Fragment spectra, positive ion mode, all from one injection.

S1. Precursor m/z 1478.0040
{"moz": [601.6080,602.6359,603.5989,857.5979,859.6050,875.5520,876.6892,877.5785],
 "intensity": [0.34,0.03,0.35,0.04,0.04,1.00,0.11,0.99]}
Best ion formula, uncertain: C81H148NaO17P2+. This scan alone may not settle the call. Some main peaks are unassigned, so the spectrum may be mixed. It comes off at 67.1 min.

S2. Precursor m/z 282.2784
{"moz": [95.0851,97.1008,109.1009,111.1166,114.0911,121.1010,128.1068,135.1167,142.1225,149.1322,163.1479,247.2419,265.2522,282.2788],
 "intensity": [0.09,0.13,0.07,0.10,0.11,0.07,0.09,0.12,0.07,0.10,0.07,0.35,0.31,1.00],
 "ann": ["C7H11+","C7H13+","C8H13+","C8H15+","C6H12NO+","C9H13+","C7H14NO+","C10H15+","C8H16NO+","C11H17+","","C18H31+ (H2O + NH3 lost)","C18H33O+ (NH3 lost)","C18H36NO+ precursor"]}
Tentatively the lipid FA 18:1 amide (C18H35NO, [M+H]+). (p = 0.61). It comes off at 67.2 min.

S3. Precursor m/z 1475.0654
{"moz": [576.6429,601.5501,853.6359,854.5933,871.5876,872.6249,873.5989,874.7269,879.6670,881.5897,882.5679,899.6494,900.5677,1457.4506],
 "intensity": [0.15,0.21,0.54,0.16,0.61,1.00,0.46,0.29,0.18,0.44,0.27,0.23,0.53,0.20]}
Best ion formula, uncertain: C81H154NO17P2+. This scan alone may not settle the call. Some main peaks are unassigned, so the spectrum may be mixed. It comes off at 67.8 min.

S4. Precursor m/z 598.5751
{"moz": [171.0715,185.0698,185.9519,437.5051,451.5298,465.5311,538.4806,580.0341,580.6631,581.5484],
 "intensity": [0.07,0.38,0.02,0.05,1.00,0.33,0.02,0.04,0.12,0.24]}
Best ion formula, uncertain: C37H76NO4+. It comes off at 67.7 min.

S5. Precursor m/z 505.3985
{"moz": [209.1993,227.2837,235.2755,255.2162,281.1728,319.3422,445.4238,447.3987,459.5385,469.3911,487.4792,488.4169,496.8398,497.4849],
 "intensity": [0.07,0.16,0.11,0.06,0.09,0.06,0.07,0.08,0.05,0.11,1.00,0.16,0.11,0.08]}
Best ion formula, uncertain: C30H53N2O4+. This scan alone may not settle the call. It comes off at 67.8 min.

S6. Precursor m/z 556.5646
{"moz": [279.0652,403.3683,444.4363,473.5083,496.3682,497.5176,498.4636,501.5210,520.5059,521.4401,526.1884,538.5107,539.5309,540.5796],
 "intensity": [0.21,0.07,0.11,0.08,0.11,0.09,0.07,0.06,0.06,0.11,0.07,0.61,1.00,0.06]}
Best ion formula, uncertain: C35H74NO3+. It comes off at 66.9 min.

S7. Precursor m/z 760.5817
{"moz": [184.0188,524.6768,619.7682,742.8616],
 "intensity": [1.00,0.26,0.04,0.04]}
The ion is C42H83NO8P+. This scan alone may not settle the call. Some main peaks are unassigned, so the spectrum may be mixed. It comes off at 67.0 min.

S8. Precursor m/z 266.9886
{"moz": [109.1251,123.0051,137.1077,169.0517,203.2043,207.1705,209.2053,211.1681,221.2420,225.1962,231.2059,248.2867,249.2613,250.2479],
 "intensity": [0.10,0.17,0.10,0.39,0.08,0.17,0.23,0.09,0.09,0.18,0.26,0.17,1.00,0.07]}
Likely inorganic or metal-containing ion. This scan alone may not settle the call. (p = 0.78). It comes off at 67.5 min.

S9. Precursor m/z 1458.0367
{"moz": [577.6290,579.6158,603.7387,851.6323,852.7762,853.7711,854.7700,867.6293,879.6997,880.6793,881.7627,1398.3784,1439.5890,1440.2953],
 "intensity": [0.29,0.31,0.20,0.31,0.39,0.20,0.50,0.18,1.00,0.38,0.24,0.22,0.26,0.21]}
Best ion formula, uncertain: C81H151O17P2+. Another ion of the same compound would help confirm this. Some main peaks are unassigned, so the spectrum may be mixed. It comes off at 67.8 min.

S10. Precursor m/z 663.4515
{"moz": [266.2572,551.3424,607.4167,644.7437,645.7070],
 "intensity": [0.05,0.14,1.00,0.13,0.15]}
The ion is C42H64O4P+. This scan alone may not settle the call. Some main peaks are unassigned, so the spectrum may be mixed. It comes off at 67.5 min.

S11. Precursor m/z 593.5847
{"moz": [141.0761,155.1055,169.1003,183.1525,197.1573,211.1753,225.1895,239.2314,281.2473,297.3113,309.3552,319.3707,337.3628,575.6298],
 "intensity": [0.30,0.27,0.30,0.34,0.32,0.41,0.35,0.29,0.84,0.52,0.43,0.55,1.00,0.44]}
Best ion formula, uncertain: C39H77O3+. This scan alone may not settle the call. It comes off at 67.0 min.

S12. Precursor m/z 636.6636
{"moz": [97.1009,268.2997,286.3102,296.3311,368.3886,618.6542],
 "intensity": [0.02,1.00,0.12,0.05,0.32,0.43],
 "ann": ["","C18H38N+","C18H40NO+","C20H42N+","C24H50NO+","C42H84NO+ (H2O lost)"]}
[M+H]+ of C42H85NO2; a weak lead is N-[(2S,3R)-3-hydroxyoctadecan-2-yl]tetracosanamide, CCCCCCCCCCCCCCCCCCCCCCCC(=O)NC(C)C(O)CCCCCCCCCCCCCCC or something close to it. (p = 0.53). It comes off at 67.1 min.
Possible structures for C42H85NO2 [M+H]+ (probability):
N-[(2S,3R)-3-hydroxyoctadecan-2-yl]tetracosanamide, CCCCCCCCCCCCCCCCCCCCCCCC(=O)NC(C)C(O)CCCCCCCCCCCCCCC: 0.53
N-(1-hydroxyoctadecan-2-yl)tetracosanamide, CCCCCCCCCCCCCCCCCCCCCCCC(=O)NC(CO)CCCCCCCCCCCCCCCC: 0.05
something else: 0.42

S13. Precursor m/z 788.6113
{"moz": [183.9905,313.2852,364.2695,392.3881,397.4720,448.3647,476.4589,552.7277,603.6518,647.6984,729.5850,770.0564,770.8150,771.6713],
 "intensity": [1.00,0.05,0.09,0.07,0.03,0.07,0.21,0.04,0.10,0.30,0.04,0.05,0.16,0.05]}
Best ion formula, uncertain: C44H87NO8P+. This scan alone may not settle the call. It comes off at 67.9 min.

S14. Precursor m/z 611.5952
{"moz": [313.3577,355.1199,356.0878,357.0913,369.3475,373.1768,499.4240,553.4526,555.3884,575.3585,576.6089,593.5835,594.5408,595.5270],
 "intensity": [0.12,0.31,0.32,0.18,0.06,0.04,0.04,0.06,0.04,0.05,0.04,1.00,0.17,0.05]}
Best ion formula, uncertain: C39H79O4+. It comes off at 67.0 min.

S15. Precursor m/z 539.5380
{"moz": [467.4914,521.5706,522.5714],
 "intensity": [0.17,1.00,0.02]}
Best ion formula, uncertain: C35H71O3+. Another ion of the same compound would help confirm this. Some main peaks are unassigned, so the spectrum may be mixed. It comes off at 66.9 min.

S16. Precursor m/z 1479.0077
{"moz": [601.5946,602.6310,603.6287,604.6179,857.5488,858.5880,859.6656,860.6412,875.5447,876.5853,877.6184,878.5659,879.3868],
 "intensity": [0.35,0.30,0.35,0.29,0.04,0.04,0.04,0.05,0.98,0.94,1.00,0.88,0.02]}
Best ion formula, uncertain: C81H148NaO17P2+. What was isolated is the M+1 isotope of that ion. It comes off at 66.7 min.

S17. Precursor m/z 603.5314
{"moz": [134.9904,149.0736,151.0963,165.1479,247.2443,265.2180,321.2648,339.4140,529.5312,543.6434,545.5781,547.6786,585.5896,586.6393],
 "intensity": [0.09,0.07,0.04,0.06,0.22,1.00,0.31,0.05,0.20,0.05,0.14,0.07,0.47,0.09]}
Best ion formula, uncertain: C39H71O4+. This scan alone may not settle the call. It comes off at 67.9 min.

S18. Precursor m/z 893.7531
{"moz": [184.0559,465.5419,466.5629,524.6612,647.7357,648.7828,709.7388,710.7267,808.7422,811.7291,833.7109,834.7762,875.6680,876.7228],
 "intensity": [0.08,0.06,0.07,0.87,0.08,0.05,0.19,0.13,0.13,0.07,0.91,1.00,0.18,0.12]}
Best ion formula, uncertain: C53H101N2O8+. Another ion of the same compound would help confirm this. It comes off at 67.1 min.

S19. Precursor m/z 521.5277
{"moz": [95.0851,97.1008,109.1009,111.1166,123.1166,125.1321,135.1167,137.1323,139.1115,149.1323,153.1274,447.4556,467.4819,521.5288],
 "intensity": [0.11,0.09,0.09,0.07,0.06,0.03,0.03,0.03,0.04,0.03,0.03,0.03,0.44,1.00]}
Likely inorganic or metal-containing ion. This scan alone may not settle the call. (p = 0.78). It comes off at 66.8 min.

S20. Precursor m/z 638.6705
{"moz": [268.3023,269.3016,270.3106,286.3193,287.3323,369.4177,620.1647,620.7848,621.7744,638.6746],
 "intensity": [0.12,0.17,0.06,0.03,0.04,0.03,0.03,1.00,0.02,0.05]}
Likely inorganic or metal-containing ion. This scan alone may not settle the call. (p = 0.78). It comes off at 67.2 min.

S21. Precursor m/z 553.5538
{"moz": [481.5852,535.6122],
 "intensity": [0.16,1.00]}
Likely inorganic or metal-containing ion. This scan alone may not settle the call. (p = 0.78). It comes off at 67.5 min.

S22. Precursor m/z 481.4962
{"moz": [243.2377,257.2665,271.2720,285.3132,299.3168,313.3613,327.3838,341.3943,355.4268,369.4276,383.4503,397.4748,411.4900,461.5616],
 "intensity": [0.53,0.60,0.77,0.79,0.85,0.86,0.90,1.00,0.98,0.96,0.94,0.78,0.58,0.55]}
Best ion formula, uncertain: C32H65O2+. This scan alone may not settle the call. Some main peaks are unassigned, so the spectrum may be mixed. It comes off at 67.5 min.

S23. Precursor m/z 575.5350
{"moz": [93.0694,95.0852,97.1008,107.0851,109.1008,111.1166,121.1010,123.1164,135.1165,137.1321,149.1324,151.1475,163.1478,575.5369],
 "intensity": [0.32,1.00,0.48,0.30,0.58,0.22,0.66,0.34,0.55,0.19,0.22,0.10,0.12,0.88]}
Small ions: 163.1478 C12H19+, 151.1475 C11H19+, 149.1324 C11H17+, 137.1321 C10H17+, 135.1165 C10H15+, 123.1164 C9H15+, 121.1010 C9H13+, 111.1166 C8H15+, 109.1008 C8H13+, 107.0851 C8H11+, 97.1008 C7H13+, 95.0852 C7H11+, 93.0694 C7H9+. Tentative formulas, best first: C33H71N2O5+ 0.48. It comes off at 67.6 min.

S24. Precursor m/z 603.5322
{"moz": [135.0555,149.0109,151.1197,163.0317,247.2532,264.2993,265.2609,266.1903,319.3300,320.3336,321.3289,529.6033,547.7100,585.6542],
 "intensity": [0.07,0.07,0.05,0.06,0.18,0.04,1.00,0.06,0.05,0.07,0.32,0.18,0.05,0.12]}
The ion is C39H71O4+. This scan alone may not settle the call. It comes off at 66.8 min.

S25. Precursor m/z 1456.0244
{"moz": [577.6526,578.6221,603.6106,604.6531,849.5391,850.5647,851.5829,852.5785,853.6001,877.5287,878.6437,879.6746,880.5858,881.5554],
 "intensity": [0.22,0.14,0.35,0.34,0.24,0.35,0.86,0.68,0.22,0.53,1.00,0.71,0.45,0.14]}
Best ion formula, uncertain: C81H149O17P2+. Another ion of the same compound would help confirm this. Some main peaks are unassigned, so the spectrum may be mixed. It comes off at 67.2 min.

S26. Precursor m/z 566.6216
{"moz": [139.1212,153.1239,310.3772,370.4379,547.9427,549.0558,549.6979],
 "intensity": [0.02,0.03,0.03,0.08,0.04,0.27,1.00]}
Best ion formula, uncertain: C38H80NO+. This scan alone may not settle the call. Some main peaks are unassigned, so the spectrum may be mixed. It comes off at 67.8 min.

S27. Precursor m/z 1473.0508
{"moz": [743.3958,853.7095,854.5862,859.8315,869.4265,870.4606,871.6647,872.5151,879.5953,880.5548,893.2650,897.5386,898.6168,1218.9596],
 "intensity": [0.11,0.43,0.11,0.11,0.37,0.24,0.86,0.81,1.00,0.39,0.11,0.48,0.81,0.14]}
Best ion formula, uncertain: C81H152NO17P2+. Some main peaks are unassigned, so the spectrum may be mixed. It comes off at 67.1 min.

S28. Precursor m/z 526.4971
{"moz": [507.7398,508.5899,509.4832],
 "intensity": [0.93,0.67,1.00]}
Likely inorganic or metal-containing ion. This scan alone may not settle the call. (p = 0.60). It comes off at 68.1 min.

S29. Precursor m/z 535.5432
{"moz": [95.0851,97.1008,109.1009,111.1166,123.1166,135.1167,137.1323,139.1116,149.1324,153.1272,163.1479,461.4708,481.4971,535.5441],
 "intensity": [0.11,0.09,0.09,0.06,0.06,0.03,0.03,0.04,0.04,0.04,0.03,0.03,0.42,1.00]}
Likely inorganic or metal-containing ion. This scan alone may not settle the call. (p = 0.78). It comes off at 67.5 min.

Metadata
Species: Homo sapiens
Acquired on: LTQ Orbitrap Velos
Preparation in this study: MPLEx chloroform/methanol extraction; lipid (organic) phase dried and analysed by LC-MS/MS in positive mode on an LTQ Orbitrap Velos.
Time: 7 hours
Method: lipidomics, positive mode
Treatment: MERS-CoV expressing RFP infection
Material: Calu-3 2B4 cells
Study: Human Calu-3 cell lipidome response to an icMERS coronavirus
